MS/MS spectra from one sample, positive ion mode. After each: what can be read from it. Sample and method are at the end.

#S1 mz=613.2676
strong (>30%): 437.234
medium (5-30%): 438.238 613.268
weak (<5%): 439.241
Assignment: Likely formula C24H46O16 ([M+Na]+, ion C24H46NaO16+). Another ion of the same compound would help confirm this. Retention 2.8 min.
Peak assignments: m/z 613.268 C24H46NaO16+ (precursor); m/z 437.234 C18H38NaO10+

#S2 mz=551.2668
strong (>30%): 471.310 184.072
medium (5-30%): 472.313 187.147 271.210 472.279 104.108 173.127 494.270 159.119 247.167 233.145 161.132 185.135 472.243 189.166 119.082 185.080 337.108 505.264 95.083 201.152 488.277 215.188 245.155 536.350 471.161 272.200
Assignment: Neutral losses: SO3 to 471.310. Fragments with one fitting formula: 161.132 C12H17+, 104.108 C5H14NO+. Ranked ion formulas (unconfirmed): C30H39N4O4S+ (93% of fragment height). Retention 5.4 min.

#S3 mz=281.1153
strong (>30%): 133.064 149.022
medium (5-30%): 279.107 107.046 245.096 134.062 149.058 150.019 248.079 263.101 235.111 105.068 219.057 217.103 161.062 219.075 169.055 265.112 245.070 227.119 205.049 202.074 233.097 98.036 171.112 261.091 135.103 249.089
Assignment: Likely formula C18H16O3 ([M+H]+, ion C18H17O3+). Retention 3.6 min.
Peak assignments: m/z 249.089 C17H13O2+ (CH4O lost); m/z 245.096 C18H13O+ (2 H2O lost); m/z 235.111 C17H15O+ (CH2O2 lost); m/z 233.097 C17H13O+ (CH4O2 lost); m/z 149.058 C9H9O2+; m/z 149.022 C8H5O3+; m/z 133.064 C9H9O+; m/z 105.068 C8H9+

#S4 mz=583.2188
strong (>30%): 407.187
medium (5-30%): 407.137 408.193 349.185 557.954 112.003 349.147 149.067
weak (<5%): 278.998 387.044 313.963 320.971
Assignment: Neutral losses: C6H8O6 to 407.187. Fragments with one fitting formula: 112.003 C4H2NO3+. Ranked ion formulas (unconfirmed): C27H36N4NaO7S+ (94% of fragment height). Retention 2.4 min.

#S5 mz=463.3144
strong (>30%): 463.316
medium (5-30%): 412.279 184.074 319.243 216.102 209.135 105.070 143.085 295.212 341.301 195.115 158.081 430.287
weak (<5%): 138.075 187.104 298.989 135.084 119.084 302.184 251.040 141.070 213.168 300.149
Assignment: Fragments with one fitting formula: 141.070 C11H9+, 105.070 C8H9+. Retention 7.4 min.

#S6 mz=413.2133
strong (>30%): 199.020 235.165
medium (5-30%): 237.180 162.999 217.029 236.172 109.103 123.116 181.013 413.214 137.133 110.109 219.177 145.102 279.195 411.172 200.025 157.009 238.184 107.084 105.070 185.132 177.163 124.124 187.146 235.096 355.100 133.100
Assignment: Ion formula probably C19H34NaO8+. Retention 3.8 min.
Peak assignments: m/z 413.214 C19H34NaO8+ (precursor); m/z 279.195 C17H27O3+; m/z 237.180 C13H26NaO2+; m/z 235.165 C13H24NaO2+; m/z 199.020 C6H8NaO6+; m/z 185.132 C14H17+; m/z 181.013 C8H5O5+; m/z 177.163 C13H21+; m/z 157.009 C4H6NaO5+; m/z 145.102 C11H13+; m/z 137.133 C10H17+; m/z 133.100 C10H13+; m/z 123.116 C9H15+; m/z 105.070 C8H9+

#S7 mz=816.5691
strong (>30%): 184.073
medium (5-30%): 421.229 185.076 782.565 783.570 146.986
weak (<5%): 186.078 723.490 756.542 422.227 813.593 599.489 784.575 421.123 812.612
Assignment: Tentatively the lipid PC 36:3;O2 (C44H82NO10P, [M+H]+). Retention 9.1 min.

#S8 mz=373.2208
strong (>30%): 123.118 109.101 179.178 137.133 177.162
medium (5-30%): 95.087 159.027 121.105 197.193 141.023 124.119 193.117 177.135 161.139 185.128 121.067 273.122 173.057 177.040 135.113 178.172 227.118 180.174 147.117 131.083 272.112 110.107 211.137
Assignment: Likely formula C19H32O7 ([M+H]+, ion C19H33O7+). Retention 3.8 min.
Peak assignments: m/z 179.178 C13H23+; m/z 177.162 C13H21+; m/z 177.040 C6H9O6+; m/z 173.057 C11H9O2+; m/z 159.027 C6H7O5+; m/z 147.117 C11H15+; m/z 137.133 C10H17+; m/z 131.083 C10H11+; m/z 109.101 C8H13+

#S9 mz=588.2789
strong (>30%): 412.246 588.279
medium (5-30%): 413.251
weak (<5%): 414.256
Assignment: Neutral losses: C6H8O6 to 412.246. Ranked ion formulas (unconfirmed): C31H42NO10+ (100% of fragment height). Retention 2.8 min.

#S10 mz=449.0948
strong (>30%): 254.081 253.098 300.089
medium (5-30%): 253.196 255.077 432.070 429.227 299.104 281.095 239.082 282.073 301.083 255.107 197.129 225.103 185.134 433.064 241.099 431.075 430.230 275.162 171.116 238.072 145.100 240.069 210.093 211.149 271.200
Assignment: Neutral losses: NH3 to 432.070. Ranked ion formulas (unconfirmed): C19H21N4O5S2+ (83% of fragment height); C15H21N4O10S+ (83% of fragment height); C21H18N2NaO8+ (80% of fragment height). Retention 4.0 min.

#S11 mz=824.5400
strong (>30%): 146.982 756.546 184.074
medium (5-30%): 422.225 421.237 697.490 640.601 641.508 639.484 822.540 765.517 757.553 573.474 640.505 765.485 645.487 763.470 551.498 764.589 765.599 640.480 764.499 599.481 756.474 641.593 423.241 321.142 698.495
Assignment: Ion formula probably C45H79NO10P+. Retention 9.4 min.
Peak assignments: m/z 756.474 C40H71NO10P+ (C5H8 lost); m/z 640.601 C43H78NO2+; m/z 146.982 C4H4O4P+

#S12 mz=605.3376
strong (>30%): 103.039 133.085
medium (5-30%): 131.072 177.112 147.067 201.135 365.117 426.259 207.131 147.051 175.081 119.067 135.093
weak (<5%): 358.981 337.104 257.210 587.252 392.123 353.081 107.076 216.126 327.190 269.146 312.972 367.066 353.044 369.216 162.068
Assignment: Ion formula probably C26H53O15+. Retention 3.3 min.
Peak assignments: m/z 257.210 C15H29O3+; m/z 177.112 C8H17O4+; m/z 133.085 C6H13O3+; m/z 103.039 C4H7O3+

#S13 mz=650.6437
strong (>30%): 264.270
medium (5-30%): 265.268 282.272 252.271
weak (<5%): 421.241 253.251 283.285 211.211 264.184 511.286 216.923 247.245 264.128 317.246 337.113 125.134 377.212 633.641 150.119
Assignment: Tentatively the lipid Cer 42:1;O2 (C42H83NO3, [M+H]+). This scan alone may not settle the call. Retention 9.8 min.
Peak assignments: m/z 264.270 C18H34N+

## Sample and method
Source given for the study: animalia
Instrument: maXis
Preparation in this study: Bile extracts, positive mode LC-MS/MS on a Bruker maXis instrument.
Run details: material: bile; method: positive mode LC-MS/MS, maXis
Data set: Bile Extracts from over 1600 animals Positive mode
